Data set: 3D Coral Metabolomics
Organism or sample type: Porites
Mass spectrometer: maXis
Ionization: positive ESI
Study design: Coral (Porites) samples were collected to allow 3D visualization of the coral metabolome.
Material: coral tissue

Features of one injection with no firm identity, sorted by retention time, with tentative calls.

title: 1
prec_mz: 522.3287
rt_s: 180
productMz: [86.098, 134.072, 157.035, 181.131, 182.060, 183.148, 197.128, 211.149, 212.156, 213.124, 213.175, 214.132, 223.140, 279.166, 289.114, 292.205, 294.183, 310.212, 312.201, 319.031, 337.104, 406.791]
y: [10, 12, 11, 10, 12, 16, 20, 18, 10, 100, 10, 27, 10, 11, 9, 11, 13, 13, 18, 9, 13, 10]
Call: No confident match or formula.

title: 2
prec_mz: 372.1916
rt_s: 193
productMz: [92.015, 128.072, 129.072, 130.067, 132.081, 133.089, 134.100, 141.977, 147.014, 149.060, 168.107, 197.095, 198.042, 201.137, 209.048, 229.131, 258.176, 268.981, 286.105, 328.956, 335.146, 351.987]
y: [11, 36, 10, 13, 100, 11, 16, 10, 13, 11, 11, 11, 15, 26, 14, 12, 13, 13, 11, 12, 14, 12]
ann: [null, "C6H10NO2+", null, null, "C9H10N+", null, null, null, null, "C9H9O2+", null, null, null, "C13H17N2+", null, null, null, null, null, null, null, null]
Call: C20H26N3O4+; most likely C20H25N3O4 as [M+H]+. No structure assigned. (p = 0.82)

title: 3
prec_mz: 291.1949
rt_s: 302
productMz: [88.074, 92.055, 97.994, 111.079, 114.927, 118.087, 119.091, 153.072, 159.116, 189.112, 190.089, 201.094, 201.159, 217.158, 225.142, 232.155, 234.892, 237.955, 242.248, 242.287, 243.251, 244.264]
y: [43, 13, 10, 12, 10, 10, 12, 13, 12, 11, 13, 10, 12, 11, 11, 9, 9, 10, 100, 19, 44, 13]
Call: Small ions: 88.074 C4H10NO+.

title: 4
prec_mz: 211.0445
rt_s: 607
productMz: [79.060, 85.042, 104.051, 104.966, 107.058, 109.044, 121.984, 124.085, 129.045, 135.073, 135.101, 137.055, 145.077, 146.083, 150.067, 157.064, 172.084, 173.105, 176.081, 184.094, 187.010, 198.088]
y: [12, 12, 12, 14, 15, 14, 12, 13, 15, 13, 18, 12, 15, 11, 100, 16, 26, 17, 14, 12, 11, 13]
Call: No annotation.
